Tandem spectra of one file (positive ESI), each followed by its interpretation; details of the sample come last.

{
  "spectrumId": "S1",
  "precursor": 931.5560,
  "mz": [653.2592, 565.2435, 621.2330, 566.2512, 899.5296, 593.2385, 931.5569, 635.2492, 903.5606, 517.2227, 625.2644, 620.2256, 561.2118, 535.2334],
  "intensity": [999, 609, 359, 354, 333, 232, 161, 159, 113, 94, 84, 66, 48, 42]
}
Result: Tentative composition C56H75N4O8+. (p = 0.54). RT = 481 s.
Peaks: 931.5569 = C56H75N4O8+ (precursor); 903.5606 = C55H75N4O7+; 899.5296 = C55H71N4O7+; 653.2592 = C36H37N4O8+; 635.2492 = C36H35N4O7+; 625.2644 = C35H37N4O7+; 621.2330 = C35H33N4O7+; 620.2256 = C37H34NO8+; 593.2385 = C34H33N4O6+; 565.2435 = C33H33N4O5+; 561.2118 = C33H29N4O5+
Ranked candidates for C56H74N4O8 [M+H]+: C=CC1=C(C)C2=NC1=CC1=NC(=C(CC)C1=CO)C=C1N=C3C(=C1C)C(=O)OC(OC)(C(=O)OC)C3=C1NC(=C2)C(C)C1CCC(=O)OCC=C(C)CCCC(C)CCCC(C)CCCC(C)C 0.16; C=CC1=C(C)C2=NC1=CC1=NC(=C(CC)C1=CO)C=C1N=C(C(C(=O)OC)=C1C)C(C(=O)C(=O)OC)=C1NC(=C2)C(C)C1CCC(=O)OCC=C(C)CCCC(C)CCCC(C)CCCC(C)C 0.13; something else 0.71

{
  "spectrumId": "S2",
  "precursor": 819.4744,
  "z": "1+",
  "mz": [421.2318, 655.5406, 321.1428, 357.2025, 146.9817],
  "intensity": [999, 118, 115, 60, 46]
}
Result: Tentative composition C36H78NaO14P2+. Class: Organic phosphoric acids and derivatives. (p = 0.82). RT = 494 s.
Peaks: 421.2318 = C18H39NaO7P+; 321.1428 = C12H27NaO6P+

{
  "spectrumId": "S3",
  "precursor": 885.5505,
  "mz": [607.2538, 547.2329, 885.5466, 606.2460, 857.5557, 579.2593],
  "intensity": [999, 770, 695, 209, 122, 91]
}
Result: Tentatively Pheophytin-b, C=Cc1c(C)c2cc3nc(c4c5[nH]c(cc6nc(cc1[nH]2)C(C=O)=C6CC)c(C)c5C(=O)C4C(=O)OC)C(CCC(=O)OCC=C(C)CCCC(C)CCCC(C)CCCC(C)C)C3C or a related isomer (C55H72N4O6, [M+H]+). Class: Tetrapyrroles and derivatives. (p = 0.67). RT = 495 s.
Peaks: 885.5466 = C55H73N4O6+ (precursor); 857.5557 = C54H73N4O5+; 607.2538 = C35H35N4O6+; 606.2460 = C35H34N4O6+•; 579.2593 = C34H35N4O5+; 547.2329 = C33H31N4O4+
Ranked candidates for C55H72N4O6 [M+H]+: Pheophytin-b, C=Cc1c(C)c2cc3nc(c4c5[nH]c(cc6nc(cc1[nH]2)C(C=O)=C6CC)c(C)c5C(=O)C4C(=O)OC)C(CCC(=O)OCC=C(C)CCCC(C)CCCC(C)CCCC(C)C)C3C 0.67; something else 0.33

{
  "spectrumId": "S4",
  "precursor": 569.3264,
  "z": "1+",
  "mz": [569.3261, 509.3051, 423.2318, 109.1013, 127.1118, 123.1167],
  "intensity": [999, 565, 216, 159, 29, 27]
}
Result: Tentative composition C35H46NaO5+. This scan alone may not settle the call. (p = 0.71). RT = 495 s.
Peaks: 569.3261 = C35H46NaO5+ (precursor); 509.3051 = C35H41O3+; 127.1118 = C8H15O+; 123.1167 = C9H15+; 109.1013 = C8H13+

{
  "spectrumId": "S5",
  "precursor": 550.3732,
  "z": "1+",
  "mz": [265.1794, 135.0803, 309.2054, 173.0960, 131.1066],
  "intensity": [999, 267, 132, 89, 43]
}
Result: Tentatively CCCCOCCOCC(O)COc1ccc(C(C)(C)c2ccc(OCC(O)COCCCC)cc2)cc1 (C31H48O7, [M+NH4]+). Class: Benzene and substituted derivatives. (p = 0.65). RT = 503 s.
Peaks: 309.2054 = C18H29O4+; 265.1794 = C16H25O3+; 173.0960 = C12H13O+; 135.0803 = C9H11O+; 131.1066 = C7H15O2+
Ranked candidates for C31H48O7 [M+NH4]+: CCCCOCCOCC(O)COc1ccc(C(C)(C)c2ccc(OCC(O)COCCCC)cc2)cc1 0.65; CC(C)COCCOCC(O)COc1ccc(C(C)(C)c2ccc(OCC(O)COCC(C)C)cc2)cc1 (in silico) 0.03; something else 0.32

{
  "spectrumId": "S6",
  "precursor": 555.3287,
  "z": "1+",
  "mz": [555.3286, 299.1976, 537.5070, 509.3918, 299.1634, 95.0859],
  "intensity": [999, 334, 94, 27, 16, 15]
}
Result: Tentatively CCCCOCCOCC(O)COc1ccc(C(C)(C)c2ccc(OCC(O)COCCCC)cc2)cc1 (C31H48O7, [M+Na]+). Class: Benzene and substituted derivatives. Another ion of the same compound would help confirm this. (p = 0.59). RT = 504 s.
Peaks: 555.3286 = C31H48NaO7+ (precursor); 299.1976 = C18H28NaO2+; 299.1634 = C19H23O3+; 95.0859 = C7H11+

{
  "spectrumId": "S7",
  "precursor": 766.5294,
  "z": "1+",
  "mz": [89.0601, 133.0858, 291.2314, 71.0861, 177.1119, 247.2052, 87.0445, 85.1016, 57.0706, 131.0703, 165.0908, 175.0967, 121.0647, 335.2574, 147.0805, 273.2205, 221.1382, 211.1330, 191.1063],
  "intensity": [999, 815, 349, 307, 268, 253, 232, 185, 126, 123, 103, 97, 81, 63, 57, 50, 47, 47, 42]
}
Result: Tentatively CCCCCCCCCc1ccc(OCCOCCOCCOCCOCCOCCOCCOCCOCCOCCOCCOCCO)cc1 or a related isomer (C39H72O13, [M+NH4]+). (p = 0.52). RT = 507 s.
Peaks: 335.2574 = C21H35O3+; 291.2314 = C19H31O2+; 273.2205 = C19H29O+; 247.2052 = C17H27O+; 221.1382 = C10H21O5+; 211.1330 = C12H19O3+; 191.1063 = C12H15O2+; 177.1119 = C8H17O4+; 175.0967 = C8H15O4+; 165.0908 = C10H13O2+; 147.0805 = C10H11O+; 133.0858 = C6H13O3+; 131.0703 = C6H11O3+; 121.0647 = C8H9O+; 89.0601 = C4H9O2+; 87.0445 = C4H7O2+; 85.1016 = C6H13+; 71.0861 = C5H11+; 57.0706 = C4H9+
Ranked candidates for C39H72O13 [M+NH4]+: CCCCCCCCCc1ccc(OCCOCCOCCOCCOCCOCCOCCOCCOCCOCCOCCOCCO)cc1 0.33; CCCCCCC(C)(C)c1ccc(OCCOCCOCCOCCOCCOCCOCCOCCOCCOCCOCCOCCO)cc1 0.04; something else 0.63

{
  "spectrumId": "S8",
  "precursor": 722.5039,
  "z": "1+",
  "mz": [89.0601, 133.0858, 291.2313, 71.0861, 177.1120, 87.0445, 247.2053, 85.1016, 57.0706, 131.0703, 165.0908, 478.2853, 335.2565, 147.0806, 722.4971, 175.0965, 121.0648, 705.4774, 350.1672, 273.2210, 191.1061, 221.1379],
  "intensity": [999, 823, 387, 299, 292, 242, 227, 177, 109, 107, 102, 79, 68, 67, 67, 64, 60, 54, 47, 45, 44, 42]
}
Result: Tentatively CCCCCCCCCc1ccc(OCCOCCOCCOCCOCCOCCOCCOCCOCCOCCOCCO)cc1 or a related isomer (C37H68O12, [M+NH4]+). Class: Phenol ethers. (p = 0.52). RT = 508 s.
Peaks: 722.4971 = C37H72NO12+ (precursor); 705.4774 = C37H69O12+; 335.2565 = C21H35O3+; 291.2313 = C19H31O2+; 273.2210 = C19H29O+; 247.2053 = C17H27O+; 221.1379 = C10H21O5+; 191.1061 = C12H15O2+; 177.1120 = C8H17O4+; 175.0965 = C8H15O4+; 165.0908 = C10H13O2+; 147.0806 = C10H11O+; 133.0858 = C6H13O3+; 131.0703 = C6H11O3+; 121.0648 = C8H9O+; 89.0601 = C4H9O2+; 87.0445 = C4H7O2+; 85.1016 = C6H13+; 71.0861 = C5H11+; 57.0706 = C4H9+
Ranked candidates for C37H68O12 [M+NH4]+: CCCCCCCCCc1ccc(OCCOCCOCCOCCOCCOCCOCCOCCOCCOCCOCCO)cc1 0.37; CCCCCCC(C)(C)c1ccc(OCCOCCOCCOCCOCCOCCOCCOCCOCCOCCOCCO)cc1 0.11; CCC(C)CCC(CC)c1ccc(OCCOCCOCCOCCOCCOCCOCCOCCOCCOCCOCCO)cc1 0.06; something else 0.46

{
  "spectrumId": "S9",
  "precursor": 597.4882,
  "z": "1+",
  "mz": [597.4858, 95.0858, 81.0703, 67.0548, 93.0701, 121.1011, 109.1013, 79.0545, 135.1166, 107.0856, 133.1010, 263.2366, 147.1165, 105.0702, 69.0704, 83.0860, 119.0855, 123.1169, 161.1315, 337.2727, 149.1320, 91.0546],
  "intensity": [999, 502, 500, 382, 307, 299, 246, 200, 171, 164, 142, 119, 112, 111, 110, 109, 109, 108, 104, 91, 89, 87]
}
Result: Tentative composition C39H65O4+. RT = 509 s.
Peaks: 597.4858 = C39H65O4+ (precursor); 337.2727 = C21H37O3+; 263.2366 = C18H31O+; 161.1315 = C12H17+; 149.1320 = C11H17+; 147.1165 = C11H15+; 135.1166 = C10H15+; 133.1010 = C10H13+; 123.1169 = C9H15+; 121.1011 = C9H13+; 119.0855 = C9H11+; 109.1013 = C8H13+; 107.0856 = C8H11+; 105.0702 = C8H9+; 95.0858 = C7H11+; 93.0701 = C7H9+; 91.0546 = C7H7+; 83.0860 = C6H11+; 81.0703 = C6H9+; 79.0545 = C6H7+; 69.0704 = C5H9+; 67.0548 = C5H7+

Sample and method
Source: Allium sativum
Mass spectrometer: Orbitrap Fusion
Study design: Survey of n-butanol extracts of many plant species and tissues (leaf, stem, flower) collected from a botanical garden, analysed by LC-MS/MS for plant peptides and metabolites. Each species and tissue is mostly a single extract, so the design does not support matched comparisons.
Setting: botanical garden, adult live plants
Material: flower
Data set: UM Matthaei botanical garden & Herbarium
Keywords: Plant peptides
